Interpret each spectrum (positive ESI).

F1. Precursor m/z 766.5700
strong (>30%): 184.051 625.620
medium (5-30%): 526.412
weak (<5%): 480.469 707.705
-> Best ion formula, uncertain: C44H81NO7P+. A better scan would help confirm this. Eluted at 52.4 min.

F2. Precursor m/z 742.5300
strong (>30%): 146.981 601.515 [C39H69O4+]
medium (5-30%): 95.085 [C7H11+] 109.101 [C8H13+] 121.101 [C9H13+] 123.116 [C9H15+] 184.072 [C5H15NO4P+] 263.236 [C18H31O+] 265.251 [C18H33O+] 314.275 537.485 [C34H65O4+] 559.467 683.458
weak (<5%): 97.101 107.085 133.100 135.116 [C10H15+] 137.132 149.132 163.147 247.241 306.277 313.273 [C19H37O3+] 315.278 337.272 339.288 427.218 742.533 [C41H77NO8P+ (precursor)]
-> Best ion formula, uncertain: C41H77NO8P+. A better scan would help confirm this. Eluted at 51.0 min.

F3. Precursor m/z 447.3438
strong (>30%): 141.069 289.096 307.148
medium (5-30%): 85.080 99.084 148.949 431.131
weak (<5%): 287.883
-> Best ion formula, uncertain: C28H47O4+. A better scan would help confirm this. Much of the strong signal is not assigned to this ion. Eluted at 53.6 min.

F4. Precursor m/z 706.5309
strong (>30%): 183.999 [C3H7NO6P+]
medium (5-30%): 266.263
weak (<5%): 185.074 268.275 420.436
-> Best ion formula, uncertain: C38H77NO8P+. A better scan would help confirm this. Eluted at 52.7 min.

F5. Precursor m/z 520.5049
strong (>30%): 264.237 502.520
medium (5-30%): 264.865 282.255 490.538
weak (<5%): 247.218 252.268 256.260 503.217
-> Ion formula C34H66NO2+; adduct and structure open. A better scan would help confirm this. Much of the strong signal is not assigned to this ion. Eluted at 52.8 min.

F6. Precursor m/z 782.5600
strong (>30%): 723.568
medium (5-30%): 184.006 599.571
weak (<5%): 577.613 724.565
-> Ion formula C42H82NNaO8P+; adduct and structure open. A better scan would help confirm this. Eluted at 53.0 min.

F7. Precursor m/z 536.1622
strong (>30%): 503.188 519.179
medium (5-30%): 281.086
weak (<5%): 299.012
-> Likely siloxane background ion. A better scan would help confirm this. Eluted at 51.9 min.

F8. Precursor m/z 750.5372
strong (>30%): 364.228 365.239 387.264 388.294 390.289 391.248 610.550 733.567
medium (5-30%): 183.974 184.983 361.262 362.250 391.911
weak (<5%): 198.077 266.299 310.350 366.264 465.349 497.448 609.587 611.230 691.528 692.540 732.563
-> Ion formula C43H77NO7P+; adduct and structure open. A better scan would help confirm this. Eluted at 52.6 min.

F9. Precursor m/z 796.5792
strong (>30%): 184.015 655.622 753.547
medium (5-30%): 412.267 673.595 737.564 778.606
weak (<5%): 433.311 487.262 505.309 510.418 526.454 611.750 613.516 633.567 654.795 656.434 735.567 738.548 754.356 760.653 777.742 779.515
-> Best ion formula, uncertain: C45H83NO8P+. A better scan would help confirm this. Eluted at 51.7 min.

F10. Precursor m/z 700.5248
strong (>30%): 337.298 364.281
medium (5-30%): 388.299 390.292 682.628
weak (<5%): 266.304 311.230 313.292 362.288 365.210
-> Ion formula C39H75NO7P+; adduct and structure open. A better scan would help confirm this. Eluted at 52.9 min.

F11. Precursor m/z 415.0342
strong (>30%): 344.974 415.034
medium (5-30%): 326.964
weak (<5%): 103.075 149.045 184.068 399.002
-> Likely inorganic or metal-containing ion. Eluted at 52.0 min.

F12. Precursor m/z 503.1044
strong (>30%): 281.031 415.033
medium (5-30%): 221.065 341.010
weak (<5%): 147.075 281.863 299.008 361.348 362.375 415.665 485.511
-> Likely siloxane background ion. A better scan would help confirm this. Eluted at 52.0 min.

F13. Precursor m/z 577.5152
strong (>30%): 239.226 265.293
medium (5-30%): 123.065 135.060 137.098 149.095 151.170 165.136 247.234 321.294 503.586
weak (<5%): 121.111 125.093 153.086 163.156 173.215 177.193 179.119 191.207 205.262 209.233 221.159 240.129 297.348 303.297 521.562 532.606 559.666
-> Ion formula C37H69O4+; adduct and structure open. A better scan would help confirm this. Much of the strong signal is not assigned to this ion. Eluted at 53.6 min.

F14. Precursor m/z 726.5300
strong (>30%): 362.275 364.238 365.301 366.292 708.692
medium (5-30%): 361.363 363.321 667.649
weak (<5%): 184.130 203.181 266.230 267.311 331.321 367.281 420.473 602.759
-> Best ion formula, uncertain: C41H75NO7P+. What was isolated is the M+2 isotope of that ion. Eluted at 52.3 min.

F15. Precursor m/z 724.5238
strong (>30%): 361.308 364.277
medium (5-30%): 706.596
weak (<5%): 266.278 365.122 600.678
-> Ion formula C41H75NO7P+; adduct and structure open. A better scan would help confirm this. Eluted at 53.1 min.

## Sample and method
Organism or sample type: Mus musculus
Instrument: LTQ Orbitrap Velos
Sample: material: lung; method: lipidomics LC-MS/MS positive mode, LTQ Orbitrap Velos; time: 4 days
Title: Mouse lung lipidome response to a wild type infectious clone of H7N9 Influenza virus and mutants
Keywords: omics, lipidomics, H7N9
MassIVE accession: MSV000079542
